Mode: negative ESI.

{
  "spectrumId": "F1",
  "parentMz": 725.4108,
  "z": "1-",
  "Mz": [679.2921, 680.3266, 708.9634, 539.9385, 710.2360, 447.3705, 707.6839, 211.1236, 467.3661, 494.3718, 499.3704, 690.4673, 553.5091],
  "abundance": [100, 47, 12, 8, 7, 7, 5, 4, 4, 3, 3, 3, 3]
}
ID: Best ion formula, uncertain: C38H61O13-. Much of the strong signal is not assigned to this ion. Elutes at 5664 s. Collision energy 35.

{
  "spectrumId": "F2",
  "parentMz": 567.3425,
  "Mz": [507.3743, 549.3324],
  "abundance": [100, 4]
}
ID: Formula candidates: C25H51N4O8S- (score 0.18, explains 62%). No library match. Elutes at 5604 s. Collision energy 35.

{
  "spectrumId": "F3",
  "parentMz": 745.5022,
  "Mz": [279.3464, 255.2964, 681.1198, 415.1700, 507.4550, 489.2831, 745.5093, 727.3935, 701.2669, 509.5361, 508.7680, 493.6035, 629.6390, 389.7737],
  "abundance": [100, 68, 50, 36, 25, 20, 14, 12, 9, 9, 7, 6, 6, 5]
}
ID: Best ion formula, uncertain: C40H74O10P-. Much of the strong signal is not assigned to this ion. Elutes at 5601 s. Collision energy 35.

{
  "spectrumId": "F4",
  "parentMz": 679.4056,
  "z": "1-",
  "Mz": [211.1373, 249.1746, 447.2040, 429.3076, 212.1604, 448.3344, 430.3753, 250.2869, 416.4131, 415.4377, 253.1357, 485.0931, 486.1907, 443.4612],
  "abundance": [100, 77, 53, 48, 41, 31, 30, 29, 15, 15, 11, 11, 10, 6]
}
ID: Best ion formula, uncertain: C37H59O11-. This ion alone may not settle the call. Much of the strong signal is not assigned to this ion. Elutes at 5664 s. Collision energy 35.

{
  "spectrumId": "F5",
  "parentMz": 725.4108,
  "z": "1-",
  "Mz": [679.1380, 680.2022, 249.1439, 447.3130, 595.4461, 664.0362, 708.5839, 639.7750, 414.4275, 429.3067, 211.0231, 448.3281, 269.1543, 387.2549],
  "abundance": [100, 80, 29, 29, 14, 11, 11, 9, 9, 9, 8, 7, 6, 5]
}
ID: Best ion formula, uncertain: C38H61O13-. Much of the strong signal is not assigned to this ion. Elutes at 5662 s. Collision energy 35.

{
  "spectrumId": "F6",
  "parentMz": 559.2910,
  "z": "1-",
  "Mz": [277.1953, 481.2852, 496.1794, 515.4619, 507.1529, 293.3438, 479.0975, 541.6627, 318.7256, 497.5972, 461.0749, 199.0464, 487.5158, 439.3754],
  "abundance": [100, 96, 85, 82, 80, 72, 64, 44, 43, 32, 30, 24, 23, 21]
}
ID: Best ion formula, uncertain: C31H43O9-. Much of the strong signal is not assigned to this ion. Elutes at 5647 s. Collision energy 35.

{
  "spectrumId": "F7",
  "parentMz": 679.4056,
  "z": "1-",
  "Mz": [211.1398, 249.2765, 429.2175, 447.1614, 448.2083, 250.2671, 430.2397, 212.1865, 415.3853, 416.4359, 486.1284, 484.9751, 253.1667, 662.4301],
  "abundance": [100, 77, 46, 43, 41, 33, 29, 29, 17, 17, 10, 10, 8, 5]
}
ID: Best ion formula, uncertain: C37H59O11-. This ion alone may not settle the call. Much of the strong signal is not assigned to this ion. Elutes at 5667 s. Collision energy 35.

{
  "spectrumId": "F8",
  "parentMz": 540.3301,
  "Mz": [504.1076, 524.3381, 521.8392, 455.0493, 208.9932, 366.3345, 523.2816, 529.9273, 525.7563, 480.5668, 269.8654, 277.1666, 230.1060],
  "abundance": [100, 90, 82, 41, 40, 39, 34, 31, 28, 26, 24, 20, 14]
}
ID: Best ion formula, uncertain: C25H51NO9P-. Much of the strong signal is not assigned to this ion. Elutes at 5611 s. Collision energy 35.

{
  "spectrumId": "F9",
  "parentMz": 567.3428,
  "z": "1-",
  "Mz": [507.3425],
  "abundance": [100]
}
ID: Formula candidates: C33H47N2O6- (score 0.15, explains 64%). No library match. Elutes at 5632 s. Collision energy 35.

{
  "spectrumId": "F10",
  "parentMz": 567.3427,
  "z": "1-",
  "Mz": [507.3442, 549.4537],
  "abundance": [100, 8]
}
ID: Formula candidates: C31H52O7P- (score 0.17, explains 45%); C33H47N2O6- (score 0.12, explains 41%). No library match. Elutes at 5607 s. Collision energy 35.

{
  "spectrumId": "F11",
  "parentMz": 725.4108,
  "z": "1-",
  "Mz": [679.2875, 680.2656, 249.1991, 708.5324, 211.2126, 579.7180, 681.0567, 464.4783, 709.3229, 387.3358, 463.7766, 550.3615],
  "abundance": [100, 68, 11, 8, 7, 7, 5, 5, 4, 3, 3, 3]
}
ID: Best ion formula, uncertain: C38H61O13-. A better scan would help confirm this. Much of the strong signal is not assigned to this ion. Elutes at 5666 s. Collision energy 35.

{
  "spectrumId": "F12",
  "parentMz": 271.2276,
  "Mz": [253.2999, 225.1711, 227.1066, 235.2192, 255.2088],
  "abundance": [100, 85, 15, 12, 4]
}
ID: Best ion formula, uncertain: C16H31O3-. Much of the strong signal is not assigned to this ion. Elutes at 5592 s. Collision energy 35.

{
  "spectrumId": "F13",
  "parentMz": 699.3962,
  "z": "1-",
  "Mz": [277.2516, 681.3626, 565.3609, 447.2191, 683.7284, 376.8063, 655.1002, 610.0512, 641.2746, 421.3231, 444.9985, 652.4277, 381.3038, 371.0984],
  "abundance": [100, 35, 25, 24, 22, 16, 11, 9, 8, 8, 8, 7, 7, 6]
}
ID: No formula scored well. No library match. Elutes at 5639 s. Collision energy 35.

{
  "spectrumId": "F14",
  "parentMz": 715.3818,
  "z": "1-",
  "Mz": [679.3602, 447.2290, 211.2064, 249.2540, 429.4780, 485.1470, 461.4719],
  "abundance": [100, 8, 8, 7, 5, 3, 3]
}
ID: Precursor loses 2 H2O to 679.3602. Formula candidates: C38H55N2O11- (score 0.09, explains 50%). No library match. Elutes at 5647 s. Collision energy 35.

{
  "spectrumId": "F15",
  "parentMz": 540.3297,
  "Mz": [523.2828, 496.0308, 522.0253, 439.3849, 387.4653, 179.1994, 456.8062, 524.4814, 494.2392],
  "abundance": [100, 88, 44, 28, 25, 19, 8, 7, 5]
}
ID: Best ion formula, uncertain: C25H51NO9P-. A better scan would help confirm this. Much of the strong signal is not assigned to this ion. The spectrum may be mixed. Elutes at 5588 s. Collision energy 35.

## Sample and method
Listed for the study as a whole: Petroselinum crispum, blank sample
Mass spectrometer: LTQ-FT (Thermo Fisher Scientific)
Sample: cultivar: Paramount; treatment: cultivation shelf grown, 15N labeled; organism: Petroselinum crispum; tissue: shoot
Data set: LC-MS analysis of parsley
